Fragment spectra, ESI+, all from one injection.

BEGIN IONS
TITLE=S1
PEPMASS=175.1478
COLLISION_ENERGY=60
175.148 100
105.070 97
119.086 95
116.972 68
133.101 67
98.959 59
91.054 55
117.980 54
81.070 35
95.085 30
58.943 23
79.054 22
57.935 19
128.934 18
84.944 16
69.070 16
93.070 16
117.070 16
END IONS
Best ion formula, uncertain: C13H19+. Elutes at 7.3 min.
Annotated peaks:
  175.148 C13H19+ (precursor)
  133.101 C10H13+ (C3H6 lost)
  119.086 C9H11+ (C4H8 lost)
  117.070 C9H9+ (C4H10 lost)
  105.070 C8H9+ (C5H10 lost)
  95.085 C7H11+ (C6H8 lost)
  93.070 C7H9+ (C6H10 lost)
  91.054 C7H7+ (C6H12 lost)
  81.070 C6H9+ (C7H10 lost)
  79.054 C6H7+ (C7H12 lost)
  69.070 C5H9+ (C8H10 lost)

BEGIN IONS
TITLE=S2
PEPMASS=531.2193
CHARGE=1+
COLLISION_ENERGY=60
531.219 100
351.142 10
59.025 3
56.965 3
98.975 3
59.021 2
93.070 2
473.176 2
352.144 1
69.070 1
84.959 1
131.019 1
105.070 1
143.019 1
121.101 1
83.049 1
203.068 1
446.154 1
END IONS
Fragments with one fitting formula: 121.101 C9H13+, 105.070 C8H9+, 93.070 C7H9+, 83.049 C5H7O+, 69.070 C5H9+. Elutes at 7.2 min.

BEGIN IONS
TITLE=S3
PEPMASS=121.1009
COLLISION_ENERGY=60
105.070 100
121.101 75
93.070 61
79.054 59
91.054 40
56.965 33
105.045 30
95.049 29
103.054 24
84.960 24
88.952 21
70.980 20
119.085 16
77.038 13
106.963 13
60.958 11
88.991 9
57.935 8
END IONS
Composition C9H13+; not identified further. A better scan would help confirm this. Elutes at 7.2 min.
Annotated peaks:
  121.101 C9H13+ (precursor)
  105.070 C8H9+ (CH4 lost)
  93.070 C7H9+ (C2H4 lost)
  91.054 C7H7+ (C2H6 lost)
  79.054 C6H7+ (C3H6 lost)
  77.038 C6H5+ (C3H8 lost)
Possible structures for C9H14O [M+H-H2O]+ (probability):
  2,4,6-trimethylcyclohexa-2,4-dien-1-ol, CC1=CC(C)C(O)C(C)=C1, p=0.13
  4,6,6-trimethylcyclohexa-2,4-dien-1-ol, CC1=CC(C)(C)C(O)C=C1, p=0.08
  1,4,6-trimethylcyclohexa-2,4-dien-1-ol, CC1=CC(C)C(C)(O)C=C1, p=0.04
  1,2,3,4-tetramethylcyclopenta-2,4-dien-1-ol, CC1=CC(C)(O)C(C)=C1C, p=0.03
  other, p=0.72

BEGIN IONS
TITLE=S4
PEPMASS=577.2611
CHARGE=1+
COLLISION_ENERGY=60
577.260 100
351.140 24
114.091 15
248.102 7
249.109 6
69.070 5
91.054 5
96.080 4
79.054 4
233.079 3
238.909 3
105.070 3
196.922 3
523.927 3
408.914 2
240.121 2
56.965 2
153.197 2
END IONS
Fragments with one fitting formula: 114.091 C6H12NO+, 105.070 C8H9+, 96.080 C6H10N+, 91.054 C7H7+, 79.054 C6H7+, 69.070 C5H9+. Elutes at 7.2 min.

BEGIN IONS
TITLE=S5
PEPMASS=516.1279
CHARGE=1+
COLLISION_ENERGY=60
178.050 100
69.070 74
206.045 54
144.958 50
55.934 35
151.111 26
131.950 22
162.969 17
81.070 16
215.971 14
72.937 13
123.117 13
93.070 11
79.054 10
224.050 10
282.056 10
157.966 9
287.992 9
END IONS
Reads as iron adduct ion (FeC18H35NO10Cl+). Elutes at 7.2 min.

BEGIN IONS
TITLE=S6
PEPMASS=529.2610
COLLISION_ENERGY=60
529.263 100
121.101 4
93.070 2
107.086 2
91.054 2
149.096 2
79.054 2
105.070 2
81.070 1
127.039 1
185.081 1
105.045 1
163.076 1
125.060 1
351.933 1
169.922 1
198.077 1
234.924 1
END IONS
Formula candidates: C22H37N6O9+, score 0.11. Fragments with one fitting formula: 149.096 C10H13O+, 127.039 C6H7O3+, 125.060 C7H9O2+, 121.101 C9H13+, 107.086 C8H11+, 105.070 C8H9+, 105.045 C6H5N2+, 93.070 C7H9+, 91.054 C7H7+, 81.070 C6H9+, 79.054 C6H7+. Elutes at 7.3 min.

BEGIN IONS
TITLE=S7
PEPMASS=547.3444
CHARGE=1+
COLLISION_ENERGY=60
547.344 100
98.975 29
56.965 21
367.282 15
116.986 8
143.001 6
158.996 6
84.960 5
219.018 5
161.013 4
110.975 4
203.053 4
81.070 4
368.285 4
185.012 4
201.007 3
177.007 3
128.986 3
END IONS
Precursor loses C6H12O6 to 367.282. Fragments with one fitting formula: 81.070 C6H9+. Elutes at 7.3 min.

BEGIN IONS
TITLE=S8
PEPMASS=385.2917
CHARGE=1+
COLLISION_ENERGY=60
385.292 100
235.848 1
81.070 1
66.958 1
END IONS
Composition C20H42NaO5+; not identified further. Another ion of the same compound would help confirm this. Elutes at 7.3 min.

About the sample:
Organism: Quercus ilex
Mass spectrometer: Thermo Q Exactive Orbitrap
Material: leaf
Time: day 12
Treatment: control (watered, not inoculated)
Method: positive mode
Sample: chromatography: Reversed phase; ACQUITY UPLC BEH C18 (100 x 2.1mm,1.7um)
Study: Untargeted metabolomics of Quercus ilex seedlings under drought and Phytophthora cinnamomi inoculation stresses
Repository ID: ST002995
